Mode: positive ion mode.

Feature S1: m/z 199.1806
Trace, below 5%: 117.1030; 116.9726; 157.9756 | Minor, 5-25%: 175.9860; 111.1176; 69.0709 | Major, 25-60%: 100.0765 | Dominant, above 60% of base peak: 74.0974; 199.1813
By mass alone: 111.1176 C8H15+, 100.0765 C5H10NO+, 74.0974 C4H12N+. tR 993 s.

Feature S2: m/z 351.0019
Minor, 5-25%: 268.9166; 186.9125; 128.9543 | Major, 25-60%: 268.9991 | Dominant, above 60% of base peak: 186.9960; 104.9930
Reads as salt cluster ion (C8H12O8Na5+). Confidence 0.88. tR 998 s.

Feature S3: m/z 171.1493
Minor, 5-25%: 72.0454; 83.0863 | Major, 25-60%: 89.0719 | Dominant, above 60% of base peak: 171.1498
By mass alone: 89.0719 C3H9N2O+, 83.0863 C6H11+. tR 992 s.

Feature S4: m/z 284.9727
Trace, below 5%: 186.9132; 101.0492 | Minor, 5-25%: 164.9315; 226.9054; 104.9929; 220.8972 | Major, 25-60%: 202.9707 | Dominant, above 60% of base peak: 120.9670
Likely inorganic or metal-containing ion. Confidence 0.80. tR 996 s.

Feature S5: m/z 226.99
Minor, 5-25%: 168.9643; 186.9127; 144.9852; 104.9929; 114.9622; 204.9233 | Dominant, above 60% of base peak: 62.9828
Likely inorganic or metal-containing ion. Confidence 0.80. tR 998 s.

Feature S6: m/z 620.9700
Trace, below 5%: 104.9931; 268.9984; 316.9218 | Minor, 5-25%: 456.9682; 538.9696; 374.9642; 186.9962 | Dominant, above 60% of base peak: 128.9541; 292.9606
Likely inorganic or metal-containing ion. Confidence 0.80. tR 1002 s.

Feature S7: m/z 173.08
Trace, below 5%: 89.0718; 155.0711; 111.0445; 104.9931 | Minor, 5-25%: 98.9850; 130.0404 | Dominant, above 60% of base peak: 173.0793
By mass alone: 155.0711 C8H11O3+, 111.0445 C6H7O2+. tR 997 s.

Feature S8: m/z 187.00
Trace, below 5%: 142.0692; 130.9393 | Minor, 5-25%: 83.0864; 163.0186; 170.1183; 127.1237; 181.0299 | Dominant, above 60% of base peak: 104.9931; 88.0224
Not annotated. tR 995 s.

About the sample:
Source: Caulobacter_sp
MS platform: Q Exactive
Preparation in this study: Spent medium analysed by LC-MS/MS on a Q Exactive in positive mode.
Method: Q Exactive, positive mode, LC-MS/MS
Strain: URHA0033
Treatment: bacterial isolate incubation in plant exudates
Material: spent medium
Title: Avena isolates exudates uptake
MassIVE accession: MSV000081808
